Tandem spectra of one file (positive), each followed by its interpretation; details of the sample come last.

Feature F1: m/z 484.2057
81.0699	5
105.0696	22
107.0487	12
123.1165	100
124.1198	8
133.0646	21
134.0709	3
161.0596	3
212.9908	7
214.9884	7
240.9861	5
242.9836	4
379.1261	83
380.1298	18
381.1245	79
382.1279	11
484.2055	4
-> Small ions: 123.1165 C9H15+, 105.0696 C8H9+. No confident formula. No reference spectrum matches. Observed at 13.2 min.

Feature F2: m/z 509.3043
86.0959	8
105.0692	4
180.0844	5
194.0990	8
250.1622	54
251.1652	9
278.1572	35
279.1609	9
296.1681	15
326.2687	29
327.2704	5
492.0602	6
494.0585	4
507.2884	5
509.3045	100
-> Small ions: 86.0959 C5H12N+. Candidate ion formulas, none certain: C27H45N2O5S+ 0.22. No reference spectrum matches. Observed at 13.3 min.

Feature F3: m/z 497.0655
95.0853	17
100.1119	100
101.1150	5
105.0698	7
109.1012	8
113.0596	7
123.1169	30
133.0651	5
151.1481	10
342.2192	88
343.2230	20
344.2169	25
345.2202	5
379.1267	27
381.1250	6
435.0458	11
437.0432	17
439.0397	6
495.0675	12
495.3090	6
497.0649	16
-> Mass differences fit C2H4O2 to 437.0432. Small ions: 151.1481 C11H19+, 123.1169 C9H15+, 109.1012 C8H13+, 100.1119 C6H14N+, 95.0853 C7H11+. No confident formula. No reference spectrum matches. Observed at 13.3 min.

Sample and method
Organism or sample type: Dendrilla (sponge)
This injection: extract: dichloromethane-methanol (1:1); method: C18 reversed phase, positive ESI, Bruker ImpactII Qq-TOF; material: frozen sponge tissue; setting: Solomon Islands
Data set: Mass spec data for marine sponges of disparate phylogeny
Tags: Marine sponge, Natural products
